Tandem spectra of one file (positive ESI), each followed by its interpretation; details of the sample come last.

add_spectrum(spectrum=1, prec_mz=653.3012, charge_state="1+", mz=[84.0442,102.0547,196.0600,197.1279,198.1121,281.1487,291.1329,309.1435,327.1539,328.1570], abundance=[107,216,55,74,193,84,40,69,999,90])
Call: Ion formula probably C30H45N4O12+. Observed at 3.1 min.
Fragment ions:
84.0442 C4H6NO+
102.0547 C4H8NO2+
196.0600 C9H10NO4+
197.1279 C10H17N2O2+
198.1121 C10H16NO3+
281.1487 C14H21N2O4+
291.1329 C15H19N2O4+
309.1435 C15H21N2O5+
327.1539 C15H23N2O6+

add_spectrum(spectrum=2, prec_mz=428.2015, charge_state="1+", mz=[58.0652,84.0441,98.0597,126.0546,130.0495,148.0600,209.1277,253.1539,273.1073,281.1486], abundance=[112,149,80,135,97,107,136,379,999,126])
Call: Ion formula probably C19H30N3O8+. Observed at 3.1 min.
Fragment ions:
58.0652 C3H8N+
84.0441 C4H6NO+
98.0597 C5H8NO+
126.0546 C6H8NO2+
130.0495 C5H8NO3+
148.0600 C5H10NO4+
209.1277 C11H17N2O2+
253.1539 C13H21N2O3+
273.1073 C11H17N2O6+
281.1486 C14H21N2O4+

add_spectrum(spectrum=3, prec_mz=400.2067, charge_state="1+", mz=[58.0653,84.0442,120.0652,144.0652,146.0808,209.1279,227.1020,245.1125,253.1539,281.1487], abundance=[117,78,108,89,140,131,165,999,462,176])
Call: Likely formula C18H29N3O7 ([M+H]+, ion C18H30N3O7+). Observed at 3.1 min.
Candidates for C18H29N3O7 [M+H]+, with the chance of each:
5% CC(=O)NC(CC(C)C)C(=O)N1CCCC1C(=O)NC(CCC(=O)O)C(=O)O (in silico)
5% CCC(C)C(NC(C)=O)C(=O)N1CCCC1C(=O)NC(CCC(=O)O)C(=O)O (in silico)
4% CC(CO)C(=O)N1CCCC1C(=O)N1CCCC1C(=O)NC(CO)C(=O)CO
86% not listed
Fragment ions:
58.0653 C3H8N+
84.0442 C4H6NO+
120.0652 C4H10NO3+
144.0652 C6H10NO3+
146.0808 C6H12NO3+
209.1279 C11H17N2O2+
227.1020 C10H15N2O4+
245.1125 C10H17N2O5+
253.1539 C13H21N2O3+
281.1487 C14H21N2O4+

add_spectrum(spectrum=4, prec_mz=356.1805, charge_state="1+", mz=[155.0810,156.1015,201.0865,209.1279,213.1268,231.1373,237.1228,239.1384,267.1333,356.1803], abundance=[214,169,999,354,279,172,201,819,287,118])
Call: Likely formula C16H25N3O6 ([M+H]+, ion C16H26N3O6+). A better scan would help confirm this. Observed at 3.1 min.
Fragment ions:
155.0810 C7H11N2O2+
156.1015 C8H14NO2+
201.0865 C8H13N2O4+
209.1279 C11H17N2O2+
213.1268 C15H17O+
231.1373 C15H19O2+
237.1228 C12H17N2O3+
239.1384 C12H19N2O3+
267.1333 C13H19N2O4+
356.1803 C16H26N3O6+ (precursor)

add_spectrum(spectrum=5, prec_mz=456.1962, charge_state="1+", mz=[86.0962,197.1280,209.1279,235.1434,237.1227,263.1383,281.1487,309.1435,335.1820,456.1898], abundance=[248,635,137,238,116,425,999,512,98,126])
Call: Ion formula probably C20H30N3O9+. The call may need more than this one scan. Observed at 3.2 min.
Fragment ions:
86.0962 C5H12N+
197.1280 C10H17N2O2+
209.1279 C11H17N2O2+
235.1434 C13H19N2O2+
237.1227 C12H17N2O3+
263.1383 C14H19N2O3+
281.1487 C14H21N2O4+
309.1435 C15H21N2O5+

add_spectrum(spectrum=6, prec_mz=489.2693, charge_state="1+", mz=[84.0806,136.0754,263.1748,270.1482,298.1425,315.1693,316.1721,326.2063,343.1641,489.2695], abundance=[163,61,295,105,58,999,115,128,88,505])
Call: Likely formula C25H36N4O6 ([M+H]+, ion C25H37N4O6+). Class: Carboxylic acids and derivatives. Observed at 3.3 min.
Fragment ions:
84.0806 C5H10N+
136.0754 C8H10NO+
263.1748 C15H23N2O2+
270.1482 C17H20NO2+
298.1425 C18H20NO3+
315.1693 C18H23N2O3+
326.2063 C16H28N3O4+
343.1641 C19H23N2O4+
489.2695 C25H37N4O6+ (precursor)

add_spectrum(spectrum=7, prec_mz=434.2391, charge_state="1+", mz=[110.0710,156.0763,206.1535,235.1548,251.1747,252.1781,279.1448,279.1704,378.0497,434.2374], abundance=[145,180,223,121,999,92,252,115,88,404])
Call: Candidate ion formulas, none certain: C21H32N5O5+ (score 0.22, explains 84%). By mass alone: 156.0763 C6H10N3O2+, 110.0710 C5H8N3+. Observed at 3.3 min.

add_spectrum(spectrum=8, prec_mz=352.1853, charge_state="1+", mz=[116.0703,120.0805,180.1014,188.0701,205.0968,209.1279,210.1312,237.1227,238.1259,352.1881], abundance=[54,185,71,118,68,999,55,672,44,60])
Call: Likely formula C17H25N3O5 ([M+H]+, ion C17H26N3O5+). Observed at 3.4 min.
Fragment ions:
116.0703 C5H10NO2+
120.0805 C8H10N+
180.1014 C10H14NO2+
188.0701 C11H10NO2+
205.0968 C11H13N2O2+
209.1279 C11H17N2O2+
237.1227 C12H17N2O3+
352.1881 C17H26N3O5+ (precursor)

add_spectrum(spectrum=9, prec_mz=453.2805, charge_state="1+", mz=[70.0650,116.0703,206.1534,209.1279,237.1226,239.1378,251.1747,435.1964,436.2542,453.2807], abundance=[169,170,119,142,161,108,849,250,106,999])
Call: Ion formula probably C21H37N6O5+. Observed at 3.4 min.
Fragment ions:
70.0650 C4H8N+
116.0703 C5H10NO2+
206.1534 C13H20NO+
209.1279 C11H17N2O2+
237.1226 C12H17N2O3+
239.1378 C12H19N2O3+
251.1747 C14H23N2O2+
436.2542 C21H34N5O5+
453.2807 C21H37N6O5+ (precursor)

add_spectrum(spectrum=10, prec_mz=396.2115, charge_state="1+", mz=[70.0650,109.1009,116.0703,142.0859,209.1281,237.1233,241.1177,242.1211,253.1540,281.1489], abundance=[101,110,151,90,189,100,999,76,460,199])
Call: Candidate ion formulas, none certain: C19H30N3O6+ (score 0.39, explains 75%). By mass alone: 142.0859 C7H12NO2+, 116.0703 C5H10NO2+, 109.1009 C8H13+, 70.0650 C4H8N+. Observed at 3.4 min.

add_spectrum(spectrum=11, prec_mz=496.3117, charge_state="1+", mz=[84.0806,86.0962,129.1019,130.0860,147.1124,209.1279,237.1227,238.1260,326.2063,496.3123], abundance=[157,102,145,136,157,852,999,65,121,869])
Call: Ion formula probably C24H42N5O6+. Observed at 3.5 min.
Fragment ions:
84.0806 C5H10N+
86.0962 C5H12N+
129.1019 C6H13N2O+
130.0860 C6H12NO2+
147.1124 C6H15N2O2+
209.1279 C11H17N2O2+
237.1227 C12H17N2O3+
326.2063 C16H28N3O4+
496.3123 C24H42N5O6+ (precursor)

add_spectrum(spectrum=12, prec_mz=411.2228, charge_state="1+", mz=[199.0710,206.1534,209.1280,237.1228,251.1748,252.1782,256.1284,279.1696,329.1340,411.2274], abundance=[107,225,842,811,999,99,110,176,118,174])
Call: Likely formula C19H30N4O6 ([M+H]+, ion C19H31N4O6+). Observed at 3.5 min.
Candidates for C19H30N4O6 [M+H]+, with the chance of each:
15% CCCCNC(=O)NC(=O)COC(=O)CN1C(=O)NC2(CCC(CC)CC2)C1=O
85% not listed
Fragment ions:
199.0710 C8H11N2O4+
206.1534 C13H20NO+
209.1280 C11H17N2O2+
237.1228 C12H17N2O3+
251.1748 C14H23N2O2+
256.1284 C11H18N3O4+
279.1696 C15H23N2O3+
411.2274 C19H31N4O6+ (precursor)

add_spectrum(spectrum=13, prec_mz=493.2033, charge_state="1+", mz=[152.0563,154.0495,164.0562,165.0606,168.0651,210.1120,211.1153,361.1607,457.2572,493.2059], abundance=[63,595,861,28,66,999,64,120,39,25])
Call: Neutral losses: C5H8O4 to 361.1607. By mass alone: 168.0651 C8H10NO3+, 164.0562 C6H6N5O+, 154.0495 C7H8NO3+. Observed at 3.5 min.

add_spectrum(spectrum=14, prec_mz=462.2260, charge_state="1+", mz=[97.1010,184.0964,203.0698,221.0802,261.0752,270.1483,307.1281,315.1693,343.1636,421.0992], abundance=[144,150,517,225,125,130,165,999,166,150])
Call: Ion formula probably C28H32NO5+. Observed at 3.6 min.
Candidates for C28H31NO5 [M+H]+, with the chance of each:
15% COc1cc(C=Cc2cccc(-c3ccccc3)c2C)cc(OC)c1CNC(C)(CO)C(=O)O
85% not listed
Fragment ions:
97.1010 C7H13+
184.0964 C9H14NO3+
203.0698 C12H11O3+
221.0802 C12H13O4+
261.0752 C14H13O5+
270.1483 C17H20NO2+

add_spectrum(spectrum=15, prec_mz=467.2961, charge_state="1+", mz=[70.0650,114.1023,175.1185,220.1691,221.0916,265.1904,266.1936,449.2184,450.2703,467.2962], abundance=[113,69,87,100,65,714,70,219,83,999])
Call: Neutral losses: NH3 to 450.2703. By mass alone: 114.1023 C5H12N3+, 70.0650 C4H8N+. Commonly read as 70.0650 (proline immonium), though other structures fit. Observed at 3.7 min.

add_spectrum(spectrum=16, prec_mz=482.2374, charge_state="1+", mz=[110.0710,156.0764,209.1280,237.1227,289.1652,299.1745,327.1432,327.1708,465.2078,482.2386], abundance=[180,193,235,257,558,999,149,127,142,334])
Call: By mass alone: 156.0764 C6H10N3O2+, 110.0710 C5H8N3+. Commonly read as 110.0710 (histidine immonium), though other structures fit. Observed at 3.8 min.

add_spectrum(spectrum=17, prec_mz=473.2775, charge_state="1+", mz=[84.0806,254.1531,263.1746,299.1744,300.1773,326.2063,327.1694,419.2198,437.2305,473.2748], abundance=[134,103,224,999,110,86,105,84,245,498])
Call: By mass alone: 84.0806 C5H10N+. Observed at 3.8 min.

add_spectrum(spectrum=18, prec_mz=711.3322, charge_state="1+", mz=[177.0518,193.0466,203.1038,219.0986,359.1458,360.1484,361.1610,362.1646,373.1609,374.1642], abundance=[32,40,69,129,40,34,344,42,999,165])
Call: Candidate ion formulas, none certain: C37H52NaO12+ (score 0.52, explains 94%). If right, neutral C37H52O12, [M+Na]+. Assuming C37H52NaO12+: assigned ions: 373.1609 C19H26NaO6+, 361.1610 C18H26NaO6+, 359.1458 C18H24NaO6+, 219.0986 C11H16NaO3+, 203.1038 C11H16NaO2+. Observed at 3.8 min.

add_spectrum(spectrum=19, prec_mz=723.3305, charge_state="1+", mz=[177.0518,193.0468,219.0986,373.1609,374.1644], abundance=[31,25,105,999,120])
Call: Ion formula probably C38H52NaO12+. Observed at 3.8 min.
Fragment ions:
219.0986 C11H16NaO3+
373.1609 C19H26NaO6+

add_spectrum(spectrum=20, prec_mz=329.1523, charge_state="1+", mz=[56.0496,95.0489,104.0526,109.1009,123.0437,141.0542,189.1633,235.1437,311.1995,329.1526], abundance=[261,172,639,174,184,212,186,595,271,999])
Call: Likely formula C15H24N2O4S ([M+H]+, ion C15H25N2O4S+). A better scan would help confirm this. Observed at 4.1 min.
Fragment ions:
56.0496 C3H6N+
95.0489 C6H7O+
104.0526 C4H10NS+
109.1009 C8H13+
123.0437 C7H7O2+
141.0542 C7H9O3+
189.1633 C14H21+
235.1437 C13H19N2O2+
329.1526 C15H25N2O4S+ (precursor)

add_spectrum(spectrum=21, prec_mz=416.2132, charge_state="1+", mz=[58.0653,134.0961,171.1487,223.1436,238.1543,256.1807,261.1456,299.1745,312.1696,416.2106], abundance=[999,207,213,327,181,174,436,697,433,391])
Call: By mass alone: 171.1487 C9H19N2O+, 134.0961 C9H12N+, 58.0653 C3H8N+. Observed at 4.4 min.

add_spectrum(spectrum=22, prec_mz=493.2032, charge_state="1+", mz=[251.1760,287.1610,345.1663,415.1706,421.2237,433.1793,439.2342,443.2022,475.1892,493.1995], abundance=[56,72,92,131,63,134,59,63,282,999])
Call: No confident match or formula. Observed at 4.5 min.

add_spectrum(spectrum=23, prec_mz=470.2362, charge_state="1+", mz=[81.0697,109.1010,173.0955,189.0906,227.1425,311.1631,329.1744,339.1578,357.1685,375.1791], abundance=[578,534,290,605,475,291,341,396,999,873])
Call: Candidate ion formulas, none certain: C23H36NO9+ (score 0.45, explains 96%). By mass alone: 109.1010 C8H13+, 81.0697 C6H9+. Observed at 4.5 min.

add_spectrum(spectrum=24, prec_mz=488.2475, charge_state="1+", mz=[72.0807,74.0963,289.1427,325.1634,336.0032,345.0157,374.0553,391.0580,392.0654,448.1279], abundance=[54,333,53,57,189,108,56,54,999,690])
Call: By mass alone: 74.0963 C4H12N+, 72.0807 C4H10N+. Observed at 4.6 min.

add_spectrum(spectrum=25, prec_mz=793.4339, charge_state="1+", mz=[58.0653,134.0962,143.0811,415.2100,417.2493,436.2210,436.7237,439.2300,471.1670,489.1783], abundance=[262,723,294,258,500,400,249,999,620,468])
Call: Ion formula probably C42H65O14+. This ion alone may not settle the call. Observed at 4.6 min.

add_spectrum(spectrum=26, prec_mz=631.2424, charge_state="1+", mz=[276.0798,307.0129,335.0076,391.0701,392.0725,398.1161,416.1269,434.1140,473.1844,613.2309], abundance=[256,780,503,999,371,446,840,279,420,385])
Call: Candidate ion formulas, none certain: C30H39N4O9S+ (score 0.09, explains 100%). Neutral losses: H2O to 613.2309. Observed at 4.7 min.

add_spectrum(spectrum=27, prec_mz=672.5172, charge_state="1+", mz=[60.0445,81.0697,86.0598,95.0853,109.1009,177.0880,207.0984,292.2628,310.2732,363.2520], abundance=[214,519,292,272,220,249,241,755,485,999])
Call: Ion formula probably C41H70NO6+. Observed at 5.9 min.
Fragment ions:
60.0445 C2H6NO+
81.0697 C6H9+
86.0598 C4H8NO+
95.0853 C7H11+
109.1009 C8H13+
292.2628 C19H34NO+
310.2732 C19H36NO2+
363.2520 C22H35O4+

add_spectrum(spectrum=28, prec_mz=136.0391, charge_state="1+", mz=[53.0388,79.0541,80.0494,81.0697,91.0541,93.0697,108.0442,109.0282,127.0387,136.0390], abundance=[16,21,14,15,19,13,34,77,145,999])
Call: Composition C7H6NO2+; not identified further. Observed at 6.4 min.

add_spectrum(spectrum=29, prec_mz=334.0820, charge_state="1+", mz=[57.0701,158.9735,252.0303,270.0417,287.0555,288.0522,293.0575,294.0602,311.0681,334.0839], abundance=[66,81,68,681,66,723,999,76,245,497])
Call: By mass alone: 57.0701 C4H9+. Observed at 7.3 min.

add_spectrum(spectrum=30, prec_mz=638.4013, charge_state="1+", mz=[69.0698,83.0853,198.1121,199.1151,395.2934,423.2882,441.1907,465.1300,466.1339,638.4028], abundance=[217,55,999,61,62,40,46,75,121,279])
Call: By mass alone: 83.0853 C6H11+, 69.0698 C5H9+. Observed at 7.8 min.

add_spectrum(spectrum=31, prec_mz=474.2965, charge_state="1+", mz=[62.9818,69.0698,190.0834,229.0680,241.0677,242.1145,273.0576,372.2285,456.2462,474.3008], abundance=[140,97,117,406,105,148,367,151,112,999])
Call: By mass alone: 69.0698 C5H9+. Observed at 8.5 min.

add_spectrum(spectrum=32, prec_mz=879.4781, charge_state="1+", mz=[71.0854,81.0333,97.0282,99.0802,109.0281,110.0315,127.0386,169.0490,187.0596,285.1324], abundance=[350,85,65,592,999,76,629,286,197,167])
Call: Likely formula C42H68O18 ([M+NH4]+, ion C42H72NO18+). What was isolated is the M+1 isotope of that ion. Observed at 8.6 min.

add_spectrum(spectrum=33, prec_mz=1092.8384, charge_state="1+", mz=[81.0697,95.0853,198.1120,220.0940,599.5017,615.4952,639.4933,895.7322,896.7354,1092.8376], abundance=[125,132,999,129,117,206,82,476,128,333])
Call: By mass alone: 95.0853 C7H11+, 81.0697 C6H9+. Observed at 12.0 min.

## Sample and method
Source: Alternaria
Instrument: Q Exactive
Run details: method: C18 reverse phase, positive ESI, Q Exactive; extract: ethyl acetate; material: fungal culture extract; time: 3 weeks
Project: Chemical and Genetic Fungal Diversity
